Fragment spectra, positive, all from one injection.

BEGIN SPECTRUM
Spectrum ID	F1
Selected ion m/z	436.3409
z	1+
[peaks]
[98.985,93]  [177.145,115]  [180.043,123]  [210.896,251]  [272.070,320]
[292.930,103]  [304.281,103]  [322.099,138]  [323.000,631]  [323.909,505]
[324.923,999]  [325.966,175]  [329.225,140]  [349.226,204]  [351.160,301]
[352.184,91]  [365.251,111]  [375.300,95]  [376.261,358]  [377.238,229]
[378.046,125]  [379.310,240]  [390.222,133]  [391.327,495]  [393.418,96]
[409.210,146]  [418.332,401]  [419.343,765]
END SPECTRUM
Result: Tentative composition C26H46NO4+. Retention time: 84.3 min.

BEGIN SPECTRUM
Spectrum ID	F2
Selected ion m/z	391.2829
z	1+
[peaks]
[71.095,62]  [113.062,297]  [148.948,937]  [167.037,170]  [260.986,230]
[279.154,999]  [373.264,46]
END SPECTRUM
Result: Tentative composition C24H39O4+. Much of the strong signal is not assigned to this ion. Retention time: 84.5 min.

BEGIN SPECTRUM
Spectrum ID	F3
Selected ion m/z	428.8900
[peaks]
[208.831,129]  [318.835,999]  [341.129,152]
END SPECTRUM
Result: Ion formula C9H16Cl6O4P+; adduct and structure open. This scan alone may not settle the call. Retention time: 84.6 min.

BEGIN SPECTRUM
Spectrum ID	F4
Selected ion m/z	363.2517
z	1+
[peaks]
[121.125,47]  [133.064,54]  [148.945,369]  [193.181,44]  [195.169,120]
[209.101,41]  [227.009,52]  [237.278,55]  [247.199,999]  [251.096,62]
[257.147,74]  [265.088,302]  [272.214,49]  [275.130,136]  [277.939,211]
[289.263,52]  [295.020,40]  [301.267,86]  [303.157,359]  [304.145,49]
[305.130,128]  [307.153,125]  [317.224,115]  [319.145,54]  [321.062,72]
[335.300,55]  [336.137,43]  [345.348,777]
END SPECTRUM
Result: Tentative composition C22H35O4+. Much of the strong signal is not assigned to this ion. Retention time: 84.7 min.

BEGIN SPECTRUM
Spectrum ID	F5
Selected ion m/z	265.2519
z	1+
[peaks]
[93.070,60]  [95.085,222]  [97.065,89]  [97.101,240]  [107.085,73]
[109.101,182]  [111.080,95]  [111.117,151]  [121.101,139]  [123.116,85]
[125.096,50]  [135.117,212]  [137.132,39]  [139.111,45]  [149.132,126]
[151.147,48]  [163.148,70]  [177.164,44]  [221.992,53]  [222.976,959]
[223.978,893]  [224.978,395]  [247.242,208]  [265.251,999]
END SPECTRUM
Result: Ion formula C18H33O+; adduct and structure open. Retention time: 84.8 min.

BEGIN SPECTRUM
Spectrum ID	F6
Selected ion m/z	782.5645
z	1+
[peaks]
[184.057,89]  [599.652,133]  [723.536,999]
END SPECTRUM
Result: Ion formula C42H82NNaO8P+; adduct and structure open. This scan alone may not settle the call. Retention time: 84.8 min.

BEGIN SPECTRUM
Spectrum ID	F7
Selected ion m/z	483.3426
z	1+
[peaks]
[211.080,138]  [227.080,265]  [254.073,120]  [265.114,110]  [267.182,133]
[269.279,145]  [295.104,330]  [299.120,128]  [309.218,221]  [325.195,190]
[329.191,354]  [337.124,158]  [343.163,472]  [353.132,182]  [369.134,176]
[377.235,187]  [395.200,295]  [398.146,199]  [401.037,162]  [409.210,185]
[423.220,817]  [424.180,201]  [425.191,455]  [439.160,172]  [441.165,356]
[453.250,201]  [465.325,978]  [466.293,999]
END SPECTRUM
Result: Tentative composition C29H48NaO4+. This ion alone may not settle the call. Retention time: 84.9 min.

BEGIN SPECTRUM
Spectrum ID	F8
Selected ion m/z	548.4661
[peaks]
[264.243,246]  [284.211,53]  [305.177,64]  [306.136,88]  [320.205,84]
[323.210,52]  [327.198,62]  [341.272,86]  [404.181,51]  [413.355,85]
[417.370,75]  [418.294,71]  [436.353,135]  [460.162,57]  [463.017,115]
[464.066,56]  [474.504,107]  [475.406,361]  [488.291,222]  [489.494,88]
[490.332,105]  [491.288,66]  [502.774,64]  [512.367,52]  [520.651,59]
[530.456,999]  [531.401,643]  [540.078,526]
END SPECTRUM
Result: Tentative composition C34H62NO4+. Retention time: 84.9 min.

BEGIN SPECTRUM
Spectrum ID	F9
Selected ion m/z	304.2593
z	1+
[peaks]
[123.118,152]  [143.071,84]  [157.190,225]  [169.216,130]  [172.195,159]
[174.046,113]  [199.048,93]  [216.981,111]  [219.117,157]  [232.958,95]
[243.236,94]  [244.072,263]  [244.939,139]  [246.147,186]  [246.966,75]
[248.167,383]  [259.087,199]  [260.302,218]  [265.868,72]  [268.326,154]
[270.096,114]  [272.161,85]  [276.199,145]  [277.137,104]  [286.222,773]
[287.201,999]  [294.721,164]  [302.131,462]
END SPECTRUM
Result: Ion formula C18H35NNaO+; adduct and structure open. This ion alone may not settle the call. Much of the strong signal is not assigned to this ion. Retention time: 85.1 min.

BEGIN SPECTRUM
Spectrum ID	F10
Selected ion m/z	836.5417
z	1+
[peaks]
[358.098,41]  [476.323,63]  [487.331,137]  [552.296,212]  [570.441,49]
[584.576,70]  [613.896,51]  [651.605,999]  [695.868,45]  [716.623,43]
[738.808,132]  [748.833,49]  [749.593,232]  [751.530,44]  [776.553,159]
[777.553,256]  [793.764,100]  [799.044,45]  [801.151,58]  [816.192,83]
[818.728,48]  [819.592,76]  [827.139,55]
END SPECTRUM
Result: Tentative composition C46H79NO10P+. Class: Glycerophospholipids. This scan alone may not settle the call. (p = 0.72). Retention time: 85.3 min.
Annotated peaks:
m/z 487.331 C30H48O3P+
m/z 584.576 C40H74NO+
m/z 651.605 C45H79O2+ (loss of CNO8P)

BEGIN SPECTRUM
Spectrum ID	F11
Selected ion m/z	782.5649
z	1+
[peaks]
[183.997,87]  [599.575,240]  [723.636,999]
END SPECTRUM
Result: Ion formula C42H82NNaO8P+; adduct and structure open. This scan alone may not settle the call. Much of the strong signal is not assigned to this ion. Retention time: 85.9 min.

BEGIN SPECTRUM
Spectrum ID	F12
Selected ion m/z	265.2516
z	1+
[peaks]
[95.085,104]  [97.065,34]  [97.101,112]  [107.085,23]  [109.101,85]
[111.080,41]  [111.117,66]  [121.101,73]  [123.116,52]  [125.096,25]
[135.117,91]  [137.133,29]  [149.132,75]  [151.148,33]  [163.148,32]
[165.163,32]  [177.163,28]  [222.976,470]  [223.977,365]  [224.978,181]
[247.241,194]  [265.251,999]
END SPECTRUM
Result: Ion formula C18H33O+; adduct and structure open. Retention time: 85.9 min.

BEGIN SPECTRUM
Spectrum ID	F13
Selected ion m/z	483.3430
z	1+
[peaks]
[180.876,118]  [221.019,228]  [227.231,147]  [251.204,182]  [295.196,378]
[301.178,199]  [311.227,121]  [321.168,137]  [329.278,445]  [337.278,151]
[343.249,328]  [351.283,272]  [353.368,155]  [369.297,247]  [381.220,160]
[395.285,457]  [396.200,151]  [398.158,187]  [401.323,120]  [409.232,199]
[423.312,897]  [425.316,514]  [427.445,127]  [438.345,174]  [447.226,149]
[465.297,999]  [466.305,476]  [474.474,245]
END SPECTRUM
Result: Tentative composition C29H48NaO4+. This scan alone may not settle the call. Retention time: 86.0 min.

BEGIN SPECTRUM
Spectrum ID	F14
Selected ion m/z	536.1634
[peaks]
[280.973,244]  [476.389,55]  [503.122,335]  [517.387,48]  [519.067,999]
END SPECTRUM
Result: Likely siloxane background ion. This scan alone may not settle the call. (p = 0.93). Retention time: 86.1 min.

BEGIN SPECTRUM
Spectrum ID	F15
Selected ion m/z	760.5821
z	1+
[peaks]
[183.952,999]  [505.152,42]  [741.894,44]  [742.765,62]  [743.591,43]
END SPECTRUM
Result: Tentative composition C42H83NO8P+. This scan alone may not settle the call. Much of the strong signal is not assigned to this ion. Retention time: 86.3 min.

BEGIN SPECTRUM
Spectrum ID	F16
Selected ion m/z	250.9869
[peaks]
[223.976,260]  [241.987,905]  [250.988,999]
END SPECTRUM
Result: Likely inorganic or metal-containing ion. (p = 0.80). Retention time: 86.5 min.

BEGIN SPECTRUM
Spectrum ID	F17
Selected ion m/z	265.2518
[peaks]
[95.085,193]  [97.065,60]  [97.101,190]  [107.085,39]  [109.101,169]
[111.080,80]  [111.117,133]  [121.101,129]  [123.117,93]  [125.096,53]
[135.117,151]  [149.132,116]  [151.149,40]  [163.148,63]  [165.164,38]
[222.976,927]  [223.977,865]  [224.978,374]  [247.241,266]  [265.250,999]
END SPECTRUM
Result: Mass differences fit H2O to 247.241. Low-mass fragments fit 163.148 C12H19+, 149.132 C11H17+, 135.117 C10H15+, 125.096 C8H13O+, 123.117 C9H15+, 121.101 C9H13+, 111.117 C8H15+, 111.080 C7H11O+, 109.101 C8H13+, 97.101 C7H13+, 97.065 C6H9O+, 95.085 C7H11+. Formula: undetermined. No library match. Retention time: 87.0 min.

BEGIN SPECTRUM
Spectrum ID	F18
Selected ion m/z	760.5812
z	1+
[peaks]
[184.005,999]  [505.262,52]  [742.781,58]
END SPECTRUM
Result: Ion formula C42H83NO8P+; adduct and structure open. This scan alone may not settle the call. Retention time: 87.4 min.

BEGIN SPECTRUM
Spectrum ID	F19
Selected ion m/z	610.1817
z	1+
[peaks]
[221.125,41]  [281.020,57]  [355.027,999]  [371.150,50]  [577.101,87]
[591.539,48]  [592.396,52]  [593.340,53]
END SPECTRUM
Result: Likely siloxane background ion. This scan alone may not settle the call. (p = 0.93). Retention time: 87.7 min.

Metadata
Sample origin: Mus musculus
Instrument: LTQ Orbitrap Velos
Treatment: West Nile virus E218A mutant
Material: brain cortex
Strain: C57BL/6J
Time: 4 days
Extract: MPLEx chloroform/methanol, lipid phase
Method: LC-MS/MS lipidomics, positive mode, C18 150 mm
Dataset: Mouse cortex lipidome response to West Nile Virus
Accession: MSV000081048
